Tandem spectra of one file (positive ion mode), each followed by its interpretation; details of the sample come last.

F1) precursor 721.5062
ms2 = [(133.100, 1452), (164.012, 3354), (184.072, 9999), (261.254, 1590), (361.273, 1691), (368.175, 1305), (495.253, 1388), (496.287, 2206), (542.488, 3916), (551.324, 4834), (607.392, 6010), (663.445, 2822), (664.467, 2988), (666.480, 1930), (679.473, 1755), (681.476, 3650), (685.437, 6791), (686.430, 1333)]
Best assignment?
Best ion formula, uncertain: C44H70N2O4P+. This ion alone may not settle the call. (p = 0.56). Elutes at 784 s.
Annotated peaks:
- 495.253 = C29H38NO4P+•
- 496.287 = C29H41N2O3P+•
- 551.324 = C34H48O4P+
- 607.392 = C38H56O4P+
- 664.467 = C41H65N2O3P+•
- 679.473 = C42H66NO4P+•
- 681.476 = C41H66N2O4P+ (C3H4 lost)

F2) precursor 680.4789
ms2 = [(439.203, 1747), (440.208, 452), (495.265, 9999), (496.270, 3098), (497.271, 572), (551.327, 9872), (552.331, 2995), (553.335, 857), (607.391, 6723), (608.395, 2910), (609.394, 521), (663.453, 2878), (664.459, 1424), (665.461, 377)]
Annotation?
[M+NH4]+ of C42H63O4P; best candidate, uncertain: Tris(2,4-di-tert-butylphenyl)phosphate, CC(C)(C)c1ccc(OP(=O)(Oc2ccc(C(C)(C)C)cc2C(C)(C)C)Oc2ccc(C(C)(C)C)cc2C(C)(C)C)c(C(C)(C)C)c1. (p = 0.63). Elutes at 785 s.
Annotated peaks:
- 439.203 = C26H32O4P+
- 495.265 = C30H40O4P+
- 551.327 = C34H48O4P+
- 607.391 = C38H56O4P+ (C4H11N lost)
- 663.453 = C42H64O4P+ (NH3 lost)
Candidates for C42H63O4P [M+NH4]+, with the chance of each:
- Tris(2,4-di-tert-butylphenyl)phosphate, CC(C)(C)c1ccc(OP(=O)(Oc2ccc(C(C)(C)C)cc2C(C)(C)C)Oc2ccc(C(C)(C)C)cc2C(C)(C)C)c(C(C)(C)C)c1: 0.63
- not listed: 0.37

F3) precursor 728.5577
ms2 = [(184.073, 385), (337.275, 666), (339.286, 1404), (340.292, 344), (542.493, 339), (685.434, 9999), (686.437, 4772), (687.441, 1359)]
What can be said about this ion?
Best ion formula, uncertain: C41H79NO7P+. Much of the strong signal is not assigned to this ion. Elutes at 788 s.

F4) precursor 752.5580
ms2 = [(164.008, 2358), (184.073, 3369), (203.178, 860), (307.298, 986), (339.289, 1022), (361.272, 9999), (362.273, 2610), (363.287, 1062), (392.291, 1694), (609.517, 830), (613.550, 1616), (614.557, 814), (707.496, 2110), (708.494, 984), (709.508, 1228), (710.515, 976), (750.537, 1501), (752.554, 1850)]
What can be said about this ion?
Best ion formula, uncertain: C41H80NNaO7P+. This ion alone may not settle the call. (p = 0.82). Elutes at 792 s.
Annotated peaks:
- 164.008 = C2H8NNaO4P+
- 203.178 = C15H23+
- 339.289 = C21H39O3+
- 613.550 = C39H74NaO3+
- 707.496 = C39H73NaO7P+ (C2H7N lost)
- 708.494 = C38H72NNaO7P+ (C3H8 lost)
- 709.508 = C39H75NaO7P+ (C2H5N lost)
- 752.554 = C41H80NNaO7P+ (precursor)

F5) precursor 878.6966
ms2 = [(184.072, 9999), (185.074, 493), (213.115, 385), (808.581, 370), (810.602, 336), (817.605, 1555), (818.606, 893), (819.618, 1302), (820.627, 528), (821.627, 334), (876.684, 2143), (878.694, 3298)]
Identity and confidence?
Likely formula C52H96NO7P ([M+H]+, ion C52H97NO7P+). (p = 0.82). Elutes at 794 s.

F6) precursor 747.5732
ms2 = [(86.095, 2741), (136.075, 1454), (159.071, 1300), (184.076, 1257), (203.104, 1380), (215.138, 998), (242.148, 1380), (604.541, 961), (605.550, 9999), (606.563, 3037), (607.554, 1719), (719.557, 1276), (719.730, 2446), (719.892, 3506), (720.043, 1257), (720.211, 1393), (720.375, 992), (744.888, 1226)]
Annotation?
Best ion formula, uncertain: C41H81NO8P+. What was isolated is the M+1 isotope of that ion. Elutes at 812 s.

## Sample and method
Source: Homo sapiens
Mass spectrometer: maXis
Sample: clinical group: cystic fibrosis; material: sputum; method: Bruker maXis Impact II, C18 reversed-phase LC-MS/MS; extract: ethyl acetate and methanol
Project: Longitudinal CF Sputum Samples
Tags: Cystic Fibrosis
Repository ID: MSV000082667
